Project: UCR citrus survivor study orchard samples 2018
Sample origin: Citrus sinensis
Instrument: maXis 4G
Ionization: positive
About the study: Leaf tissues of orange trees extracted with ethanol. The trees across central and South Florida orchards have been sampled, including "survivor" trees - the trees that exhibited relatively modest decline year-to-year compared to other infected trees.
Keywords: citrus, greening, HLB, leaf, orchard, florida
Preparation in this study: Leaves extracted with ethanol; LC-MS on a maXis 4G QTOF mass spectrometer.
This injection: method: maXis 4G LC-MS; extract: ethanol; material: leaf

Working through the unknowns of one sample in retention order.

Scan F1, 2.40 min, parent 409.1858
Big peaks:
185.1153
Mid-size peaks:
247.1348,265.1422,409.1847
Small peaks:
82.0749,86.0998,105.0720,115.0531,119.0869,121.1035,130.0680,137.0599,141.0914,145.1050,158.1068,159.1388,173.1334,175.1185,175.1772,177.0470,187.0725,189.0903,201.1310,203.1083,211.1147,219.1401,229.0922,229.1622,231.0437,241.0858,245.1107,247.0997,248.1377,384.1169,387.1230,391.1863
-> The ion is C21H29O8+. A better scan would help confirm this. Some main peaks are unassigned, so the spectrum may be mixed.

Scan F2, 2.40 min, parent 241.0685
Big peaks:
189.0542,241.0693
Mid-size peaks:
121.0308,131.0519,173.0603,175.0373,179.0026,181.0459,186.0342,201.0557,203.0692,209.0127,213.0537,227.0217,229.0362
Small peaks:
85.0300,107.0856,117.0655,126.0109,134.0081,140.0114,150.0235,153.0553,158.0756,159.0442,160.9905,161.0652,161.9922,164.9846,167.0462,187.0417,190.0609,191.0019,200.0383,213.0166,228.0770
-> Reads as calcium adduct ion (CaC9H17N2OS+).

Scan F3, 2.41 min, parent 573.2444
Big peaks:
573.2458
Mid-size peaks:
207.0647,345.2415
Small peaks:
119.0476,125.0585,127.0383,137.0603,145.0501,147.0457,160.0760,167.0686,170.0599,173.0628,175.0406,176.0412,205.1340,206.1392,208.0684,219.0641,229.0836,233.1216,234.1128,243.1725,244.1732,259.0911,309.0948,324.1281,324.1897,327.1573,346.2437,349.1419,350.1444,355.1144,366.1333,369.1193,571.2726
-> Best ion formula, uncertain: C29H37N2O10+. A better scan would help confirm this.

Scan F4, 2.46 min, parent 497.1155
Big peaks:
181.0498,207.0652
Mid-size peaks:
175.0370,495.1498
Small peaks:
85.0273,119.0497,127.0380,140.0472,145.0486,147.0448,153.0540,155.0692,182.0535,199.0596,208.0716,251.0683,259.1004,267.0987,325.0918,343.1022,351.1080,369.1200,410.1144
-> Best ion formula, uncertain: C18H25O16+. A better scan would help confirm this.

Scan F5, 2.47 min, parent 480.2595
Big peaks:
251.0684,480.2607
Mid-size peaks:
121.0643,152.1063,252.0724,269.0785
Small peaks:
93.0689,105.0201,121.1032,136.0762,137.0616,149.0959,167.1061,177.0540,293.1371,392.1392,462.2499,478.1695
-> Assigned ions: 462.2499 C25H36NO7+, 152.1063 C9H14NO+, 149.0959 C10H13O+, 121.0643 C8H9O+, 93.0689 C7H9+. Ion C25H38NO8+, likely [M+H]+ of C25H37NO8; structure open.

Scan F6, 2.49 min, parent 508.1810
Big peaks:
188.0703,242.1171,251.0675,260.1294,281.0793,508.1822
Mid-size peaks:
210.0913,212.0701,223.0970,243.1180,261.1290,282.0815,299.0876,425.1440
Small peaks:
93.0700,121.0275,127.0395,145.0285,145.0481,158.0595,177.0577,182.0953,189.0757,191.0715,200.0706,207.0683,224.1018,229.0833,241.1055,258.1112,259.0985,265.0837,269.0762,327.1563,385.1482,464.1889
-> Ion C24H30NO11+, likely [M+H]+ of C24H29NO11; structure open.

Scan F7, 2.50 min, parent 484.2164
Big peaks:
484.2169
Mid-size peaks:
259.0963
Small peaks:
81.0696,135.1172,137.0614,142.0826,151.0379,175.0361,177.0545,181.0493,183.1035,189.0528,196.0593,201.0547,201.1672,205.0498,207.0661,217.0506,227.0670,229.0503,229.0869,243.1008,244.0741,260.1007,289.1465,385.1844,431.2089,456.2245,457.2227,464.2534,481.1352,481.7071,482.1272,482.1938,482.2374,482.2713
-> Best ion formula, uncertain: C22H31N5NaO6+. This ion alone may not settle the call.

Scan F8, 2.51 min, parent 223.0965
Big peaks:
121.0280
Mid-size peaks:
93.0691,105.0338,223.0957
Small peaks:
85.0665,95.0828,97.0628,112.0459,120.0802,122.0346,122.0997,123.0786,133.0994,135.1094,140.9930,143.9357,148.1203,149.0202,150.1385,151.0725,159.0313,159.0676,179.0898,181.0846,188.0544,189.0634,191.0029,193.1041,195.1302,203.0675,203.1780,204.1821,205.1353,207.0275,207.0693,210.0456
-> Ion C12H15O4+, likely [M+H]+ of C12H14O4; structure open. Class: Benzene and substituted derivatives.

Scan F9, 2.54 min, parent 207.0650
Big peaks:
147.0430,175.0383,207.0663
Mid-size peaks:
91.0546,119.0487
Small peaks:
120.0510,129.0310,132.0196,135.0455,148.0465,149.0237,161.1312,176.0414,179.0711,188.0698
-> Losses from the precursor: CH4O to 175.0383, C2H4O2 to 147.0430. The ion is C11H11O4+. A better scan would help confirm this.

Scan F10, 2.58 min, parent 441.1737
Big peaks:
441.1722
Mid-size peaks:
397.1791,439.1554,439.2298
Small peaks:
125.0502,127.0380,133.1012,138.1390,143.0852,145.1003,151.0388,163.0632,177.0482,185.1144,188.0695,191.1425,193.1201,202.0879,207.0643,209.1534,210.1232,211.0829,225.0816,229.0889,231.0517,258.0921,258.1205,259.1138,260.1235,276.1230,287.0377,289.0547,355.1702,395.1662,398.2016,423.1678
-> Best ion formula, uncertain: C19H30NaO10+. A better scan would help confirm this.

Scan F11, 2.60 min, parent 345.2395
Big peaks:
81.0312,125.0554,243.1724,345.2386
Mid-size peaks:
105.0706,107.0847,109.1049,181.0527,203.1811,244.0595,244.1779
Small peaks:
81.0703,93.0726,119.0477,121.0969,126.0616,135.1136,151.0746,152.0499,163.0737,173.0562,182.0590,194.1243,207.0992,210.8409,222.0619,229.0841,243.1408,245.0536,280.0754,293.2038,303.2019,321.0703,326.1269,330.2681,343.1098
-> Ion C20H34NaO3+, likely [M+Na]+ of C20H34O3; structure open.

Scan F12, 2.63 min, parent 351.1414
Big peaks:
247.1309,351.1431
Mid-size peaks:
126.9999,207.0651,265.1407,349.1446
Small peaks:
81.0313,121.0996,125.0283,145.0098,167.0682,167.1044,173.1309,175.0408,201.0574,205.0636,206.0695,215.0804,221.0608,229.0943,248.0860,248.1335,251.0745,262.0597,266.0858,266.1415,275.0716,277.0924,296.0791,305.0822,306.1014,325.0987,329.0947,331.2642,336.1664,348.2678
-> Losses from the precursor: C3H2O3 to 265.1407. Best ion formula, uncertain: C16H24NaO7+.

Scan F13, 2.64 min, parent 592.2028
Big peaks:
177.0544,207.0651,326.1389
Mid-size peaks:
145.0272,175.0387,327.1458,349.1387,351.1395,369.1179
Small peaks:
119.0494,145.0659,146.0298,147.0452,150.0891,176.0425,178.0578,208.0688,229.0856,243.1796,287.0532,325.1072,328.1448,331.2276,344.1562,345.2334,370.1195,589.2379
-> Main product ions: 326.1389 C19H20NO4+, 207.0651 C11H11O4+. Best ion formula, uncertain: C28H34NO13+.

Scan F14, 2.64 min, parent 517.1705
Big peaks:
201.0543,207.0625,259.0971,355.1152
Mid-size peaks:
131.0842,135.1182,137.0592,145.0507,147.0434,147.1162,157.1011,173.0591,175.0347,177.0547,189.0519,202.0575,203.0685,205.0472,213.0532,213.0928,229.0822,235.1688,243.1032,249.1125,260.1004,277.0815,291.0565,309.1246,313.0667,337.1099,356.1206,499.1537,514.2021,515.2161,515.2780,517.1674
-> Best ion formula, uncertain: C26H29O11+. A better scan would help confirm this.

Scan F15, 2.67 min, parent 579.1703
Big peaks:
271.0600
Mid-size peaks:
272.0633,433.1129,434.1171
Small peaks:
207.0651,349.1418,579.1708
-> Losses from the precursor: C6H10O4 to 433.1129. Peaks explained: 433.1129 C21H21O10+, 271.0600 C15H11O5+, 207.0651 C11H11O4+. Tentatively Isorhoifolin, CC1OC(OCC2OC(Oc3cc(O)c4c(=O)cc(-c5ccc(O)cc5)oc4c3)C(O)C(O)C2O)C(O)C(O)C1O or a related isomer (C27H30O14, [M+H]+).
Possible structures for C27H30O14 [M+H]+ (probability): 0.68 Isorhoifolin, CC1OC(OCC2OC(Oc3cc(O)c4c(=O)cc(-c5ccc(O)cc5)oc4c3)C(O)C(O)C2O)C(O)C(O)C1O; 0.32 not listed

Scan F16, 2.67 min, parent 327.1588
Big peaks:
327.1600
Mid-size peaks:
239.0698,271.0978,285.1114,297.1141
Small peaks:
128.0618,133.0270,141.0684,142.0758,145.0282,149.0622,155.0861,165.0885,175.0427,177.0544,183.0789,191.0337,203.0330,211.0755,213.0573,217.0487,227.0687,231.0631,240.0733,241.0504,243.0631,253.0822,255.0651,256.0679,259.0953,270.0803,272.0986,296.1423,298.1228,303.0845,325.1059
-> Losses from the precursor: C3H6 to 285.1114, C5H8 to 259.0953. Ion C20H23O4+, likely [M+H]+ of C20H22O4; structure open.
